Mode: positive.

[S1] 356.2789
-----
- 118.0773, 0.18 C9H10+•
- 133.1006, 0.06 C10H13+
- 161.0957, 1.00 C11H13O+
- 176.1191, 0.33 C12H16O+•
- 177.0907, 0.34 C11H13O2+
- 249.1844, 0.86
- 250.1886, 0.06
-----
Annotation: [M+NH4]+ of C20H34O4; best candidate, uncertain: 1,4-bis(2-tert-butylperoxypropan-2-yl)benzene, CC(C)(C)OOC(C)(C)c1ccc(C(C)(C)OOC(C)(C)C)cc1. Retention time: 118 s.
Possible structures for C20H34O4 [M+NH4]+ (probability): 1,4-bis(2-tert-butylperoxypropan-2-yl)benzene, CC(C)(C)OOC(C)(C)c1ccc(C(C)(C)OOC(C)(C)C)cc1 (0.57); something else (0.43)

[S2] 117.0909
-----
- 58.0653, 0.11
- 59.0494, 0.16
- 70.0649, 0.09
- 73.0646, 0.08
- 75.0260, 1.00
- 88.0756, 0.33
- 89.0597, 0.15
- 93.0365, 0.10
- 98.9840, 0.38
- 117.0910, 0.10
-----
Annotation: Likely formula C6H12O2 ([M+H]+, ion C6H13O2+). Much of the strong signal is not assigned to this ion. Retention time: 110 s.

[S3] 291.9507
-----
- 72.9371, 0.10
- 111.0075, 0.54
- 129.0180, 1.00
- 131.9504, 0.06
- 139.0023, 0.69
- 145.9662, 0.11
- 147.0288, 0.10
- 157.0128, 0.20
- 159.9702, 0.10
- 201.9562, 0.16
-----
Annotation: By mass alone: 111.0075 C5H3O3+. Retention time: 118 s.

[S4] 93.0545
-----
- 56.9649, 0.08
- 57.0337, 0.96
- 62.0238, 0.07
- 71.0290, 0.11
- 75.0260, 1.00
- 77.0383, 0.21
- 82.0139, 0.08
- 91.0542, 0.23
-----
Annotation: Best ion formula, uncertain: C3H9O3+. The call may need more than this one scan. Much of the strong signal is not assigned to this ion. Retention time: 123 s.

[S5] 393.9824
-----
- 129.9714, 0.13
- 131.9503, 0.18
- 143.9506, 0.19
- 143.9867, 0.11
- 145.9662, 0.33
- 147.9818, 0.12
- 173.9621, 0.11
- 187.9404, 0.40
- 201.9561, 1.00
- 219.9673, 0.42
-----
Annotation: Likely inorganic or metal-containing ion. Retention time: 104 s.

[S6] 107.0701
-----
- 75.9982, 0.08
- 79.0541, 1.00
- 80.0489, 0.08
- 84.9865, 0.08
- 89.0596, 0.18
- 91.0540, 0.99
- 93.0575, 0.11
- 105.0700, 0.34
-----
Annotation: The ion is C4H11O3+. Much of the strong signal is not assigned to this ion. Retention time: 112 s.

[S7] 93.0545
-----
- 56.9649, 0.09
- 57.0337, 1.00 C3H5O+
- 74.0598, 0.06
- 75.0259, 0.30
- 77.0383, 0.06
- 91.0542, 0.06
-----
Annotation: [M+H]+ of C3H8O3; best candidate, uncertain: Glycerol, OCC(O)CO. Class: Organooxygen compounds. A better scan would help confirm this. Retention time: 102 s.
Possible structures for C3H8O3 [M+H]+ (probability): Glycerol, OCC(O)CO (0.63); propane-1,1,2-triol, CC(O)C(O)O (0.07); propane-1,2,2-triol, CC(O)(O)CO (0.03); something else (0.27)

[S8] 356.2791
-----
- 118.0777, 0.20 C9H10+•
- 161.0959, 1.00 C11H13O+
- 176.1193, 0.32 C12H16O+•
- 177.0909, 0.47 C11H13O2+
- 235.9975, 0.04
- 249.1847, 0.88
- 250.1877, 0.08
-----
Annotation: [M+NH4]+ of C20H34O4; best candidate, uncertain: 1,4-bis(2-tert-butylperoxypropan-2-yl)benzene, CC(C)(C)OOC(C)(C)c1ccc(C(C)(C)OOC(C)(C)C)cc1. Retention time: 93 s.
Possible structures for C20H34O4 [M+NH4]+ (probability): 1,4-bis(2-tert-butylperoxypropan-2-yl)benzene, CC(C)(C)OOC(C)(C)c1ccc(C(C)(C)OOC(C)(C)C)cc1 (0.57); something else (0.43)

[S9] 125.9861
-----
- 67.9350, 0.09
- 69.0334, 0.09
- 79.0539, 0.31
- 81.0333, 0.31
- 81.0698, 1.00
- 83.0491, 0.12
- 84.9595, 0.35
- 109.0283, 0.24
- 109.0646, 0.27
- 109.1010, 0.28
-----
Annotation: Not annotated. Retention time: 106 s.

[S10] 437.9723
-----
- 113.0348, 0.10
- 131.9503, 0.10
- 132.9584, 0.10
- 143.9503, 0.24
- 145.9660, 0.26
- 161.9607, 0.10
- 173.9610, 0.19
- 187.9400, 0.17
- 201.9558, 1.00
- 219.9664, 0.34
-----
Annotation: Likely inorganic or metal-containing ion. Retention time: 102 s.

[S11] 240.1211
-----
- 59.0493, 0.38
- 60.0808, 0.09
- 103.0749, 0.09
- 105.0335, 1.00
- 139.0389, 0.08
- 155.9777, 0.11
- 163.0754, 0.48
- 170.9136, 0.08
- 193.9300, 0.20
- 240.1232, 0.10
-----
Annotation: By mass alone: 139.0389 C7H7O3+, 60.0808 C3H10N+, 59.0493 C3H7O+. Retention time: 122 s.

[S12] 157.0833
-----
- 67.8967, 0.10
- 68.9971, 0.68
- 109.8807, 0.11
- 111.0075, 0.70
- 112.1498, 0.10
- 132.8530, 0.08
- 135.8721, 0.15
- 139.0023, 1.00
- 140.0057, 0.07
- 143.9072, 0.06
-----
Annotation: Best ion formula, uncertain: C6H14NaO3+. A better scan would help confirm this. Much of the strong signal is not assigned to this ion. Retention time: 111 s.

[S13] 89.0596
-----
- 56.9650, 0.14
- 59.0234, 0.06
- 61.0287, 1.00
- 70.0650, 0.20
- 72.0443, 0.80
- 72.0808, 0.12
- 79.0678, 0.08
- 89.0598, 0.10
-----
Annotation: Neutral losses: C2H4 to 61.0287. By mass alone: 61.0287 C2H5O2+. Retention time: 109 s.

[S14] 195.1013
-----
- 81.0335, 0.37 C5H5O+
- 89.0597, 1.00
- 111.0075, 0.18 C5H3O3+
- 112.0107, 0.26
- 129.0182, 0.19
- 130.0217, 0.33
- 133.0859, 0.33
- 140.0059, 0.39
- 163.0752, 0.67 C10H11O2+
- 177.0907, 0.36 C11H13O2+
-----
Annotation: Likely formula C11H14O3 ([M+H]+, ion C11H15O3+). Retention time: 116 s.

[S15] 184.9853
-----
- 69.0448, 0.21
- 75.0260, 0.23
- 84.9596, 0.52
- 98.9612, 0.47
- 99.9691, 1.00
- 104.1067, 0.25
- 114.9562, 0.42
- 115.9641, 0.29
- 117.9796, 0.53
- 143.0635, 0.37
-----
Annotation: Likely inorganic or metal-containing ion. Retention time: 118 s.

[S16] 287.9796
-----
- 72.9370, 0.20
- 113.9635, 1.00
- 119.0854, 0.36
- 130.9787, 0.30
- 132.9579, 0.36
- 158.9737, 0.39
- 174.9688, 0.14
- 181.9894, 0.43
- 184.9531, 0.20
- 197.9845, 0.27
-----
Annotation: Likely inorganic or metal-containing ion. Retention time: 110 s.

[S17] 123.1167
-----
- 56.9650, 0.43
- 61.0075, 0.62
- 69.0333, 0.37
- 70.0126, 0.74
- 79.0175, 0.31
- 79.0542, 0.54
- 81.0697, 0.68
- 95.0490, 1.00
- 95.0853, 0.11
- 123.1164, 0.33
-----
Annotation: Best ion formula, uncertain: C9H15+. Possibly formed in the source. Retention time: 108 s.

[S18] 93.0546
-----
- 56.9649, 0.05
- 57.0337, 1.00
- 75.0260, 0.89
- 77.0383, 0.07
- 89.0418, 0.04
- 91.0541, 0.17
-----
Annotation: The ion is C3H9O3+. A better scan would help confirm this. Retention time: 112 s.

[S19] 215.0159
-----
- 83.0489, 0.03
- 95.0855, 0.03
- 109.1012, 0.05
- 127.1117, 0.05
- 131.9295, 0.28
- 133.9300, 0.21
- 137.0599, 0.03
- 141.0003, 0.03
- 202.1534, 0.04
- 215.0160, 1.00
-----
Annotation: The ion is C6H8NaO7+. Another ion of the same compound would help confirm this. Retention time: 125 s.

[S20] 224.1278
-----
- 60.0809, 0.81 C3H10N+
- 95.0490, 0.16 C6H7O+
- 119.0490, 0.21 C8H7O+
- 123.0439, 0.39 C7H7O2+
- 129.1384, 0.18
- 147.0439, 0.38 C9H7O2+
- 149.0231, 1.00
- 150.0264, 0.16
- 165.0545, 0.88 C9H9O3+
- 224.1279, 0.54 C12H18NO3+ (precursor)
-----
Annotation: Best ion formula, uncertain: C12H18NO3+. Retention time: 113 s.

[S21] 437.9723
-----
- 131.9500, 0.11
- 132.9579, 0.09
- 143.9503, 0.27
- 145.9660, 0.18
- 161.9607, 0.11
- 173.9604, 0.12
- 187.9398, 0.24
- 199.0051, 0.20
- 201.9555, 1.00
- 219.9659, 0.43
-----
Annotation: Likely inorganic or metal-containing ion. Retention time: 125 s.

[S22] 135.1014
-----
- 73.0647, 1.00 C4H9O+ from *CCOCC
- 89.0597, 0.25 C4H9O2+
- 91.0539, 0.04
-----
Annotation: Likely 2-(2-Ethoxyethoxy)ethanol, CCOCCOCCO (C6H14O3, [M+H]+). Class: Organooxygen compounds. Retention time: 96 s.
Possible structures for C6H14O3 [M+H]+ (probability): 2-(2-Ethoxyethoxy)ethanol, CCOCCOCCO (0.80); something else (0.20)

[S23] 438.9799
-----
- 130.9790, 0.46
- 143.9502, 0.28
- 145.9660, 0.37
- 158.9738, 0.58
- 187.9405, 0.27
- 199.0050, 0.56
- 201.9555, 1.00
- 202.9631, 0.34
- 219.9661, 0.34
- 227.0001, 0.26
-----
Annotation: Likely inorganic or metal-containing ion. Retention time: 125 s.

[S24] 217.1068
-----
- 69.0699, 0.15 C5H9+
- 83.0491, 0.18 C5H7O+
- 101.0597, 0.09 C5H9O2+
- 111.0440, 0.50 C6H7O2+
- 111.1169, 0.10 C8H15+
- 155.0701, 0.95 C8H11O3+
- 173.0808, 1.00 C8H13O4+
- 174.0842, 0.06
- 199.0963, 0.11 C10H15O4+
- 217.1066, 0.98 C10H17O5+ (precursor)
-----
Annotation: [M+H]+ of C10H16O5; best candidate, uncertain: Lactone G (AA-DEG), O=C1CCCCC(=O)OCCOCCO1. Retention time: 121 s.
Possible structures for C10H16O5 [M+H]+ (probability): Lactone G (AA-DEG), O=C1CCCCC(=O)OCCOCCO1 (0.62); something else (0.38)

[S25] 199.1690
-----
- 55.0544, 0.13 C4H7+
- 69.0699, 1.00 C5H9+
- 74.0963, 0.40
- 81.0697, 0.06 C6H9+
- 83.0854, 0.12 C6H11+
- 95.0857, 0.09 C7H11+
- 100.0752, 0.10
- 111.1166, 0.54 C8H15+
- 128.9508, 0.12
- 139.0024, 0.11
-----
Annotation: Likely formula C12H22O2 ([M+H]+, ion C12H23O2+). Retention time: 106 s.

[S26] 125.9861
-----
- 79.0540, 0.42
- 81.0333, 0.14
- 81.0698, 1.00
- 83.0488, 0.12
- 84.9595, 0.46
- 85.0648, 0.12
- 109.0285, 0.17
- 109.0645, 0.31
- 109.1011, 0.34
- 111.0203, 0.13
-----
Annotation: Unassigned. Retention time: 117 s.

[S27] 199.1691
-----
- 66.8933, 0.07
- 67.9692, 0.11
- 69.0698, 1.00 C5H9+
- 74.0962, 0.21
- 96.9607, 0.08
- 102.0053, 0.07
- 111.1169, 0.44 C8H15+
- 128.9504, 0.12
- 142.1309, 0.06
- 163.1498, 0.07
-----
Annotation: Likely formula C12H22O2 ([M+H]+, ion C12H23O2+). A better scan would help confirm this. Retention time: 117 s.

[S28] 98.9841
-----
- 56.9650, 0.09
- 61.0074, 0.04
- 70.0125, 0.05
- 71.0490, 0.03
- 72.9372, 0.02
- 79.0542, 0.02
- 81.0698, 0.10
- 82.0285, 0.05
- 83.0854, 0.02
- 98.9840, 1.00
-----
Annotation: Unassigned. Retention time: 112 s.

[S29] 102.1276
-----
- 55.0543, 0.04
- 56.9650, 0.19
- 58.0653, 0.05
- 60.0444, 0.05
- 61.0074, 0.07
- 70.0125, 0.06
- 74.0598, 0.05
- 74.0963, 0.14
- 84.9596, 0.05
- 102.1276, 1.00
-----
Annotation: The ion is C6H16N+. Retention time: 117 s.

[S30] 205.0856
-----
- 57.0699, 0.11 C4H9+
- 96.9607, 0.08
- 128.9510, 0.07
- 145.9299, 0.19
- 149.0231, 1.00 C8H5O3+
- 163.9399, 0.17
-----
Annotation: [M+H-H2O]+ of C12H14O4; a weak lead is Monobutyl phthalate, CCCCOC(=O)c1ccccc1C(=O)O or something close to it. Retention time: 124 s.
Possible structures for C12H14O4 [M+H-H2O]+ (probability): Monobutyl phthalate, CCCCOC(=O)c1ccccc1C(=O)O (0.27); something else (0.73)

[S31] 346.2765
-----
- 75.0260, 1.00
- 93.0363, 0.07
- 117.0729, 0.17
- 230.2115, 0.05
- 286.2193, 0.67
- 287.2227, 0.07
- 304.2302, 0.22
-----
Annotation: Neutral losses: C3H6 to 304.2302. Tentative formulas, best first: C19H40NO2S+ (74% of fragment height). Retention time: 109 s.

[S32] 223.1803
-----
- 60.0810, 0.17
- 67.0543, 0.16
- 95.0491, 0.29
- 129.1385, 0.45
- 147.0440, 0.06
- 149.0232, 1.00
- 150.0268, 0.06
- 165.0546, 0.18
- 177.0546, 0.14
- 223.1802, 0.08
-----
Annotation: The ion is C13H23N2O+. A better scan would help confirm this. Much of the strong signal is not assigned to this ion. Retention time: 115 s.

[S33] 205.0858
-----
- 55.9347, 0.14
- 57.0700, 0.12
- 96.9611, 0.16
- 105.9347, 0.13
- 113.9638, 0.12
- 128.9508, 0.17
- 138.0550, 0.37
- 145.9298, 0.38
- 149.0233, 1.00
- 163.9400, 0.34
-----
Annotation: Best ion formula, uncertain: C12H13O3+. A better scan would help confirm this. Much of the strong signal is not assigned to this ion. Retention time: 103 s.

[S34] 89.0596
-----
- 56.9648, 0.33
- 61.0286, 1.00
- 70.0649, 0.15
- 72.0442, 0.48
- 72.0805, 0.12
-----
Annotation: Neutral losses: C2H4 to 61.0286. By mass alone: 61.0286 C2H5O2+. Retention time: 119 s.

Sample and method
The study covers: Aspergillaceae sp., Meruliaceae sp.
Instrument: Q Exactive Plus
Extract: ethanol swab extract
Method: reverse phase LC-MS/MS, Q Exactive Plus
Material: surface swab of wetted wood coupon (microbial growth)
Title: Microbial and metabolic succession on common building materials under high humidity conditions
